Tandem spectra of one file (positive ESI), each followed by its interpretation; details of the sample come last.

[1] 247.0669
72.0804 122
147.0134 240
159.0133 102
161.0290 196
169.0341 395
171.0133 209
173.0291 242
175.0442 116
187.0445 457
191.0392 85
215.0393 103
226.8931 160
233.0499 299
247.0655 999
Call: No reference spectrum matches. No formula scored well. Mass differences fit CH4O to 215.0393, C2H4O2 to 187.0445. Low-mass fragments fit 72.0804 C4H10N+. tR 55 s.

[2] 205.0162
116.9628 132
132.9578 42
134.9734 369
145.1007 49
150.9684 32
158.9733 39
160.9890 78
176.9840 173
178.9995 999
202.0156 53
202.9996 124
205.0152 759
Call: Likely iron adduct ion: FeC6H13O4+. tR 59 s.

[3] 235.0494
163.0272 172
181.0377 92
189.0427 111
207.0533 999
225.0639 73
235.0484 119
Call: Likely metal adduct ion. tR 60 s.

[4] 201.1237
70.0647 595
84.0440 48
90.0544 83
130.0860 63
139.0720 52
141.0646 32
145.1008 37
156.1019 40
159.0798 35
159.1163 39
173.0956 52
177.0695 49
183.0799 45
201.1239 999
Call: Ion C9H17N2O3+, likely [M+H]+ of C9H16N2O3; structure open. tR 62 s.

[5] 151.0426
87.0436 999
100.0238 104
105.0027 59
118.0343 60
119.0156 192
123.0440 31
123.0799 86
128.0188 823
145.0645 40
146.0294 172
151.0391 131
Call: Ion C5H11O3S+, likely [M+H]+ of C5H10O3S; structure open. tR 66 s.

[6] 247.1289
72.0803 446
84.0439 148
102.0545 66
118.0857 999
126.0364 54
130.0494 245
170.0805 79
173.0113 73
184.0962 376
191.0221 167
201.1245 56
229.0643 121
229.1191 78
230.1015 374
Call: Peaks explained: 230.1015 C10H16NO5+, 184.0962 C9H14NO3+, 130.0494 C5H8NO3+, 118.0857 C5H12NO2+, 84.0439 C4H6NO+, 72.0803 C4H10N+. Tentatively gamma-glutamylvaline, CC(C)C(NC(=O)CCC(N)C(=O)O)C(=O)O (C10H18N2O5, [M+H]+). tR 71 s.
Possible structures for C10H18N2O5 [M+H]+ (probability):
  gamma-glutamylvaline, CC(C)C(NC(=O)CCC(N)C(=O)O)C(=O)O 0.64
  2-amino-5-[[(1S)-1-carboxybutyl]amino]-5-oxopentanoic acid, CCCC(NC(=O)CCC(N)C(=O)O)C(=O)O 0.04
  none of these 0.32

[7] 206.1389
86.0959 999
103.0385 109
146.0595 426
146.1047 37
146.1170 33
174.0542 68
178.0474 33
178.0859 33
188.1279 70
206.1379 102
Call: Ion formula probably C9H20NO4+. Class: Carboxylic acids and derivatives. tR 72 s.

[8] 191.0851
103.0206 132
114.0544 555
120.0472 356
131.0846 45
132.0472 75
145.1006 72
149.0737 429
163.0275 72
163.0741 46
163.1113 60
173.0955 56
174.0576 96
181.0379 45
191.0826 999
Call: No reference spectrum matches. Formula candidates: C7H15N2O2S+, score 0.93. Top candidate: [M+H]+ of C7H14N2O2S. Mass differences fit NH3 to 174.0576, C2H2O to 149.0737. Low-mass fragments fit 114.0544 C5H8NO2+. tR 72 s.

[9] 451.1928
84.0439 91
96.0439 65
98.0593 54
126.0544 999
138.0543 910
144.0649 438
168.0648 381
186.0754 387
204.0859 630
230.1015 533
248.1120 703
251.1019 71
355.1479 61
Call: Peaks explained: 248.1120 C10H18NO6+, 204.0859 C8H14NO5+, 138.0543 C7H8NO2+, 126.0544 C6H8NO2+. Ion formula probably C18H31N2O11+. tR 73 s.

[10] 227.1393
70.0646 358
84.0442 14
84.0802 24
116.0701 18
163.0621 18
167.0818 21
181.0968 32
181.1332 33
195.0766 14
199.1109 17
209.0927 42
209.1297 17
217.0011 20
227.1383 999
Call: Ion formula probably C11H19N2O3+. This spectrum alone may not be enough to confirm it. tR 80 s.

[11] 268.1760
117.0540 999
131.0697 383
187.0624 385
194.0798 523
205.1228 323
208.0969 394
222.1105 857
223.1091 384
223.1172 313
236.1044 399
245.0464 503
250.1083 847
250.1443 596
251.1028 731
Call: Ion formula probably C11H26NO6+. This spectrum alone may not be enough to confirm it. tR 82 s.

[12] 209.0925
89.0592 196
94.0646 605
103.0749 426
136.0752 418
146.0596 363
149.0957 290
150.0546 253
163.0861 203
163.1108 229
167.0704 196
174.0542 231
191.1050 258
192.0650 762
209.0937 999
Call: Tentatively Kynurenine, Nc1ccccc1C(=O)CC(N)C(=O)O (C10H12N2O3, [M+H]+). tR 83 s.
Possible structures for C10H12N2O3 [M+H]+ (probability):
  Kynurenine, Nc1ccccc1C(=O)CC(N)C(=O)O 0.59
  none of these 0.41

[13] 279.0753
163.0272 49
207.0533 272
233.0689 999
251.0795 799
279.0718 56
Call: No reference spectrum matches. No formula scored well. Mass differences fit CO to 251.0795, CH2O2 to 233.0689. tR 91 s.

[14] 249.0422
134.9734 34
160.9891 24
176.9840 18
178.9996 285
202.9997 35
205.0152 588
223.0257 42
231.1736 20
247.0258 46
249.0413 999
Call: Likely iron adduct ion: FeC8H17O5+. tR 95 s.

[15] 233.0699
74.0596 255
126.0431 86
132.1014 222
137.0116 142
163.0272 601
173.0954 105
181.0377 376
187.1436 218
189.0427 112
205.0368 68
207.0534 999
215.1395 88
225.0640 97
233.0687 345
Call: Likely calcium adduct ion: CaC8H17O5+. tR 96 s.

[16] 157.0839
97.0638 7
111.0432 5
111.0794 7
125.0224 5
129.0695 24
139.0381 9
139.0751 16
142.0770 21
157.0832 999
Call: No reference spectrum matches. No formula scored well. Low-mass fragments fit 139.0751 C8H11O2+, 111.0432 C6H7O2+. tR 111 s.

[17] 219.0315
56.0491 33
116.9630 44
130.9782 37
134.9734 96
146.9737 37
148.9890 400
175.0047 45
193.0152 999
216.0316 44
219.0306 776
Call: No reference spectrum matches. Formula candidates: C11H8ClN2O+, score 0.18. tR 120 s.

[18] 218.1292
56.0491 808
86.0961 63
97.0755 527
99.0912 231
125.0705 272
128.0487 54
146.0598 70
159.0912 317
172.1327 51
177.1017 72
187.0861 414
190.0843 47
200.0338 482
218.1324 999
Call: Main product ions: 187.0861 C11H11N2O+, 97.0755 C5H9N2+, 56.0491 C3H6N+. Likely Noramidopyrine, CNc1c(C)n(C)n(-c2ccccc2)c1=O (C12H15N3O, [M+H]+). Class: Azoles. tR 122 s.
Possible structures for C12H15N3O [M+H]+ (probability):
  Noramidopyrine, CNc1c(C)n(C)n(-c2ccccc2)c1=O 0.78
  none of these 0.22

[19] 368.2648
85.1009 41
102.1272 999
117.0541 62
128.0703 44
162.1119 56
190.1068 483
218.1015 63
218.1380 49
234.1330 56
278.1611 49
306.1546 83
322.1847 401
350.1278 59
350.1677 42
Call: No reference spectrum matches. No formula scored well. Low-mass fragments fit 162.1119 C7H16NO3+, 117.0541 C5H9O3+, 102.1272 C6H16N+. tR 125 s.

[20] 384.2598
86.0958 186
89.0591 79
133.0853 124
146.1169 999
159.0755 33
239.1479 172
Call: Main product ions: 239.1479 C10H23O6+, 146.1169 C7H16NO2+, 86.0958 C5H12N+. Ion formula probably C17H38NO8+. tR 133 s.

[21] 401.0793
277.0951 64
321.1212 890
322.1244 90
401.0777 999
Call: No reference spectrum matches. No formula scored well. Mass differences fit SO3 to 321.1212. tR 136 s.

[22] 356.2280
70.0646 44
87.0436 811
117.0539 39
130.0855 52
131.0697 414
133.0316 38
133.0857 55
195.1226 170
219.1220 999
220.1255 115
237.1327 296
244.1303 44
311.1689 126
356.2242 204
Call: Ion C15H34NO8+, likely [M+NH4]+ of C15H30O8; structure open. This scan alone may not settle the call. tR 150 s.
Possible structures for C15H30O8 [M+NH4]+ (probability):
  COCCOCCOCCOCCOCCOCCC(=O)OC 0.11
  none of these 0.89

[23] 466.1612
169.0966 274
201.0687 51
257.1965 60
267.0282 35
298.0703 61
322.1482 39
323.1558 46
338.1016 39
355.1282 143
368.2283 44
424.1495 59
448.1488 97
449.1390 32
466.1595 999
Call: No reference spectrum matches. Formula candidates: C25H28N3O2S2+, score 0.12. Mass differences fit H2O to 448.1488, C2H2O to 424.1495. Low-mass fragments fit 169.0966 C8H13N2O2+. tR 153 s.

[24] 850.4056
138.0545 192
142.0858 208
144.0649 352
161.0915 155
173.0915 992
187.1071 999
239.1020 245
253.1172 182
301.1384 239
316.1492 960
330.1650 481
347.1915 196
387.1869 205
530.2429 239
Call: Ion C35H60N7O17+, likely [M+H]+ of C35H59N7O17; structure open. tR 165 s.

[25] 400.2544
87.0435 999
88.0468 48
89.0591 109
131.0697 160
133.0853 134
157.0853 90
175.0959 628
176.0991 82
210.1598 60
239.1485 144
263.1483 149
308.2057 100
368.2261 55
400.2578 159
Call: Ion C17H38NO9+, likely [M+NH4]+ of C17H34O9; structure open. tR 171 s.

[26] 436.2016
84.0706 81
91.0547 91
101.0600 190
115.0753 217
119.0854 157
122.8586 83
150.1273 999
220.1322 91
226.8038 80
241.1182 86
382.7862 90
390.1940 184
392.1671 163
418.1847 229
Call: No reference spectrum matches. Formula candidates: C19H36NO6P2+, score 0.11. Mass differences fit CH2O2 to 390.1940. Low-mass fragments fit 150.1273 C10H16N+, 119.0854 C9H11+, 115.0753 C6H11O2+. tR 191 s.

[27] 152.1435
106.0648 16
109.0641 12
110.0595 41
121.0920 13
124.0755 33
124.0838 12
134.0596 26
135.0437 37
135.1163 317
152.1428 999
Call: Ion formula probably C10H18N+. This spectrum alone may not be enough to confirm it. tR 192 s.

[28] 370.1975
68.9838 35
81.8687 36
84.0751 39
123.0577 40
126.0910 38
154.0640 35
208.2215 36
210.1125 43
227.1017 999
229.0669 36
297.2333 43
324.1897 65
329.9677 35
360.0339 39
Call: Ion formula probably C17H28N3O6+. Another ion of the same compound would help confirm this. tR 210 s.

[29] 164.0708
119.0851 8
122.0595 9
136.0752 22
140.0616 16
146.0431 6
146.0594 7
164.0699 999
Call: Ion C9H10NO2+, likely [M+H]+ of C9H9NO2; structure open. tR 222 s.
Possible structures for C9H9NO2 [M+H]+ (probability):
  7-hydroxy-3,7-dihydro-1H-quinolin-2-one, O=C1CC=C2C=CC(O)C=C2N1 0.20
  2,6-Diacetylpyridine, CC(=O)c1cccc(C(C)=O)n1 0.17
  6-hydroxy-3,7-dihydro-1H-quinolin-2-one, O=C1CC=C2C=C(O)CC=C2N1 0.09
  none of these 0.54

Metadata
Source given for the study: environmental samples
Mass spectrometer: LTQ Orbitrap Elite
Study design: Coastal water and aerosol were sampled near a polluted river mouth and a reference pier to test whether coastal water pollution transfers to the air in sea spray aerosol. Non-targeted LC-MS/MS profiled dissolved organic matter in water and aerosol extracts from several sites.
Latitude and longitude as deposited: 32.55 N, 117.08 W
Site: Tijuana River
Method: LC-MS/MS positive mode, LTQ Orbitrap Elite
Material: seawater or river water
Extract: PPL solid-phase extraction
Setting: river water (Tijuana River)
Title: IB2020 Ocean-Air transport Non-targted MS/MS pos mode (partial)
